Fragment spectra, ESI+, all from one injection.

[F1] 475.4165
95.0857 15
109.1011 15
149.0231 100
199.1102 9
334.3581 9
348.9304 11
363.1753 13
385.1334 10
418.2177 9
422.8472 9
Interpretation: By mass alone: 109.1011 C8H13+, 95.0857 C7H11+. RT = 60.6 min

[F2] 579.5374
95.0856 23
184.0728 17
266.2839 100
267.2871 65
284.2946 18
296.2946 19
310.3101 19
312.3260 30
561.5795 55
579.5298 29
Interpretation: Tentative composition C37H71O4+. A better scan would help confirm this. Much of the strong signal is not assigned to this ion. RT = 60.6 min

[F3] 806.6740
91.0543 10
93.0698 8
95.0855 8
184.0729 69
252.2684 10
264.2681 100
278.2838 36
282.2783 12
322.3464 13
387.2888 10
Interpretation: By mass alone: 95.0855 C7H11+, 93.0698 C7H9+, 91.0543 C7H7+. RT = 61.1 min

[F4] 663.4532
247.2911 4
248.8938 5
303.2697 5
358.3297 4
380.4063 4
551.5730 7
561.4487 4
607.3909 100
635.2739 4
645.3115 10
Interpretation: Likely formula C42H63O4P ([M+H]+, ion C42H64O4P+). Estimated probability 0.78. RT = 61.2 min.
Fragment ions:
607.3909 = C38H56O4P+

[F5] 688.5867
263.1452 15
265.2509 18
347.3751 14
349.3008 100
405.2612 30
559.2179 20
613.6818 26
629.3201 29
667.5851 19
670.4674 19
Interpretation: The ion is C43H78NO5+. A better scan would help confirm this. RT = 61.3 min

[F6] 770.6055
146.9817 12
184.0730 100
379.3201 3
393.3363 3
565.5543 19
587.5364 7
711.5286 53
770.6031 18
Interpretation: Tentative composition C42H86NNaO7P+. Estimated probability 0.81. RT = 61.6 min.
Fragment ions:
146.9817 = C2H5NaO4P+
565.5543 = C37H73O3+
587.5364 = C37H72NaO3+
711.5286 = C39H77NaO7P+
770.6031 = C42H86NNaO7P+ (precursor)

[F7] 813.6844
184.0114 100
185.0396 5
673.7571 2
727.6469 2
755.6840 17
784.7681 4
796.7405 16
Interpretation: Tentative composition C47H94N2O6P+. A better scan would help confirm this. RT = 61.9 min

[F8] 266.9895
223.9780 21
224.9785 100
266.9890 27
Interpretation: Reads as inorganic or metal-containing ion. Estimated probability 0.80. RT = 61.9 min

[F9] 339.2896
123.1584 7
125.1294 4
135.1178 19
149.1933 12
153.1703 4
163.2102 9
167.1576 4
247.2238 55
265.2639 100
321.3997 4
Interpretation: Tentative composition C21H39O3+. A better scan would help confirm this. RT = 62.0 min

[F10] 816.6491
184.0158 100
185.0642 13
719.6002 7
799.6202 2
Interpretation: A weak lead: PC 38:1, C46H90NO8P, [M+H]+. A better scan would help confirm this. Estimated probability 0.65. RT = 62.2 min.
Fragment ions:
184.0158 = C7H7NO3P+

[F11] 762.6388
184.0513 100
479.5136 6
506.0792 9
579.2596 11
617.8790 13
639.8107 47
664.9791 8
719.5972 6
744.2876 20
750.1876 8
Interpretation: A weak lead: PC O-35:0, C43H88NO7P, [M+H]+. Estimated probability 0.56. RT = 62.7 min.
Fragment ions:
719.5972 = C41H84O7P+

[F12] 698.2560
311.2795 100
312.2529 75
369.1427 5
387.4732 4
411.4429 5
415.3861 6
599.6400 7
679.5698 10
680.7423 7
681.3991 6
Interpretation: Reads as siloxane background ion. A better scan would help confirm this. Estimated probability 0.93. RT = 62.9 min

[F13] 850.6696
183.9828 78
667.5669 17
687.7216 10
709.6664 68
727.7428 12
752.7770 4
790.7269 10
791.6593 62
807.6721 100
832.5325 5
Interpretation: Tentative composition C50H93NO7P+. RT = 63.0 min

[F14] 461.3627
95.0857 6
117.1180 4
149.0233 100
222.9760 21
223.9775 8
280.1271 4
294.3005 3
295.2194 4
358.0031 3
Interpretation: Likely formula C29H48O4 ([M+H]+, ion C29H49O4+). Estimated probability 0.84. RT = 63.1 min.
Fragment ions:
95.0857 = C7H11+
149.0233 = C8H5O3+
Possible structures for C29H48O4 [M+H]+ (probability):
1-O-decyl 2-O-undecyl benzene-1,2-dicarboxylate, CCCCCCCCCCCOC(=O)c1ccccc1C(=O)OCCCCCCCCCC: 0.15
2-henicosoxycarbonylbenzoic acid, CCCCCCCCCCCCCCCCCCCCCOC(=O)c1ccccc1C(=O)O: 0.05
1-O-octyl 2-O-tridecyl benzene-1,2-dicarboxylate, CCCCCCCCCCCCCOC(=O)c1ccccc1C(=O)OCCCCCCCC: 0.04
not listed: 0.76

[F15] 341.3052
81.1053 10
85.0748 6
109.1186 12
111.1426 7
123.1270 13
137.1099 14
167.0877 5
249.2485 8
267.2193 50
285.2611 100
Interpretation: Tentative composition C21H41O3+. A better scan would help confirm this. RT = 63.3 min

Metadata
Sample origin: Homo sapiens
MS platform: LTQ Orbitrap Velos
Sample: material: cultured lung cells, lipid extract; method: lipidomics LC-MS/MS, positive mode, C18 column, LTQ Orbitrap Velos; strain: Calu-3; extract: MPLEx chloroform/methanol, organic phase (lipids); time: 0 h; treatment: pandemic H1N1 influenza virus (Cal04)
Study: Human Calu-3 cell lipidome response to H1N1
Tags: omics, lipidomics, H7N9
